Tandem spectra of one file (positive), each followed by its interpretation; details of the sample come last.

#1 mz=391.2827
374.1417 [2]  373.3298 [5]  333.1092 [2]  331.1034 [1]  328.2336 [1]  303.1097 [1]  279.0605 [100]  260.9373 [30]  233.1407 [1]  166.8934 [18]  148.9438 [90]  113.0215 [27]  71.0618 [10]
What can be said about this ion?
Best ion formula, uncertain: C24H39O4+. A better scan would help confirm this. Much of the strong signal is not assigned to this ion. RT 5134 s.

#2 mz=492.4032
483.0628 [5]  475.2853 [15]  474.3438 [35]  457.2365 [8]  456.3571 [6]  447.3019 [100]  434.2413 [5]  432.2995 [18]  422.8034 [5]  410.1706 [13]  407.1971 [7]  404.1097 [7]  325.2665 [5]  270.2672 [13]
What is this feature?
Best ion formula, uncertain: C30H54NO4+. A better scan would help confirm this. Much of the strong signal is not assigned to this ion. RT 5152 s.

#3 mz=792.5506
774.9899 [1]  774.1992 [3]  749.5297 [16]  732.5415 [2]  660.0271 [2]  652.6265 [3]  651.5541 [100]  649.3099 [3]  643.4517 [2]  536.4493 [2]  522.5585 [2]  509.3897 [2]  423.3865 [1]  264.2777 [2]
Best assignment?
Best ion formula, uncertain: C45H79NO8P+. RT 5154 s.

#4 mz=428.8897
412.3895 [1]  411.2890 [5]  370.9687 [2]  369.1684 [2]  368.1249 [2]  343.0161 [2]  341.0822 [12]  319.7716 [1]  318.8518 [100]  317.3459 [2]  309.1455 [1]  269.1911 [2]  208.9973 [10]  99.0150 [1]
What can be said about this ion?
The ion is C9H16Cl6O4P+. A better scan would help confirm this. RT 5147 s.

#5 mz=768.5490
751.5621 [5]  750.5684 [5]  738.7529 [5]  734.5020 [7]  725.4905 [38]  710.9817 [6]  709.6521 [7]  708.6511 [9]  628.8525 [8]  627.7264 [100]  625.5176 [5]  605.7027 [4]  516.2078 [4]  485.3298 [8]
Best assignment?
Best ion formula, uncertain: C43H79NO8P+. A better scan would help confirm this. RT 5140 s.

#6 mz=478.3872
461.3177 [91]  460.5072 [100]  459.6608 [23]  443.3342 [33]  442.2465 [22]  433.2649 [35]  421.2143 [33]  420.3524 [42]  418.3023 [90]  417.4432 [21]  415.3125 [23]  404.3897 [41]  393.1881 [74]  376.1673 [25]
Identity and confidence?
Best ion formula, uncertain: C29H52NO4+. RT 5137 s.

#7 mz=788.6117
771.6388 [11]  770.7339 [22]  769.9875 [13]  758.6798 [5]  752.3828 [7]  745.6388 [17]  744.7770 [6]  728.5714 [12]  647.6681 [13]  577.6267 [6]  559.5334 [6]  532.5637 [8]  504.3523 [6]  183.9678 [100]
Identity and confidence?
Best ion formula, uncertain: C44H87NO8P+. A better scan would help confirm this. RT 5149 s.

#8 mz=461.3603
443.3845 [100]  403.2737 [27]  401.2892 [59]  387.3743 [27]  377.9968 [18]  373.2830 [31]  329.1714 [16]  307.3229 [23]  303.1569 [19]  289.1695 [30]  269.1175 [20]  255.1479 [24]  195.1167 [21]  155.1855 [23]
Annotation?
Best ion formula, uncertain: C29H49O4+. Another ion of the same compound would help confirm this. RT 5145 s.

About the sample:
Sample origin: Mus musculus
Acquired on: LTQ Orbitrap Velos
Extract: MPLEx chloroform/methanol, lipid phase
Treatment: West Nile virus E218A mutant
Material: brain cortex
Time: 1 days
Strain: C57BL/6J
Method: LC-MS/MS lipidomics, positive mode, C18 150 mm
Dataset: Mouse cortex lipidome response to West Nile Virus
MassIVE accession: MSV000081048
